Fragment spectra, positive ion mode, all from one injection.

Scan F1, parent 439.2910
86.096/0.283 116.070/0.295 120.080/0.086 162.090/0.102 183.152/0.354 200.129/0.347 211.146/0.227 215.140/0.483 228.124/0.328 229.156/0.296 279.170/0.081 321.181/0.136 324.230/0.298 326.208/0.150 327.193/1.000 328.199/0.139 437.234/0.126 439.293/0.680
C22H39N4O5+; most likely C22H38N4O5 as [M+H]+. No structure assigned. Likely class: Polypeptides. This scan alone may not settle the call. Confidence 0.89. RT = 3.3 min.
Peaks: 86.096 C5H12N+ | 116.070 C5H10NO2+ | 120.080 C8H10N+ | 200.129 C10H18NO3+ | 215.140 C10H19N2O3+ | 228.124 C11H18NO4+ | 229.156 C11H21N2O3+ | 279.170 C15H23N2O3+ | 321.181 C17H25N2O4+ | 324.230 C17H30N3O3+ | 439.293 C22H39N4O5+ (precursor)

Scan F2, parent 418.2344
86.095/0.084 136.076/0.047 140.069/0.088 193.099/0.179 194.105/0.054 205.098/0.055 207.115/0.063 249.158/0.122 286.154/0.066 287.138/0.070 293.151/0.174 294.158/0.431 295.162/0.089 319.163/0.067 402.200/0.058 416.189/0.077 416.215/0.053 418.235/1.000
Tentative composition C20H33N3NaO5+. Another ion of the same compound would help confirm this. Confidence 0.68. RT = 3.4 min.
Peaks: 136.076 C8H10NO+ | 140.069 C5H11NNaO2+ | 294.158 C18H20N3O+ | 402.200 C19H29N3NaO5+ loss of CH4 | 418.235 C20H33N3NaO5+ (precursor)

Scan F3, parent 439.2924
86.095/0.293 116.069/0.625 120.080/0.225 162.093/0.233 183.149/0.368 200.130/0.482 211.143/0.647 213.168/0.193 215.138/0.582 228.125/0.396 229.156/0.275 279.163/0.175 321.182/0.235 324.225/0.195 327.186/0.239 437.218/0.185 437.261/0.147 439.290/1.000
C22H39N4O5+; most likely C22H38N4O5 as [M+H]+. No structure assigned. Likely class: Polypeptides. This scan alone may not settle the call. Confidence 0.91. RT = 3.4 min.
Peaks: 86.095 C5H12N+ | 120.080 C8H10N+ | 162.093 C10H12NO+ | 183.149 C10H19N2O+ | 200.130 C10H18NO3+ | 211.143 C11H19N2O2+ | 215.138 C10H19N2O3+ | 321.182 C17H25N2O4+ | 324.225 C17H30N3O3+ | 439.290 C22H39N4O5+ (precursor)
Structure candidates for C22H38N4O5 [M+H]+, most likely first: CCC(C)C(N)C(=O)N1CCCC1C(=O)NC(CC(C)C)C(=O)N1CCCC1C(=O)O (in silico) 4% | CC(C)CC(N)C(=O)N1CCCC1C(=O)NC(CC(C)C)C(=O)N1CCCC1C(=O)O (in silico) 4% | CCC(C)C(NC(=O)C1CCCN1C(=O)C(N)CC(C)C)C(=O)N1CCCC1C(=O)O (in silico) 3% | something else 89%

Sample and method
Species: Mus musculus
Instrument: maXis
Sample: health: NASH, HCC, CD8KO; material: feces; extract: ethanol-water (9:1); genotype: Cd8a knockout; treatment: high-fat diet; time: 11 months; method: reverse phase C18, ESI positive, maXis Impact HD; antibiotics: none; strain: C57Bl/6
Study: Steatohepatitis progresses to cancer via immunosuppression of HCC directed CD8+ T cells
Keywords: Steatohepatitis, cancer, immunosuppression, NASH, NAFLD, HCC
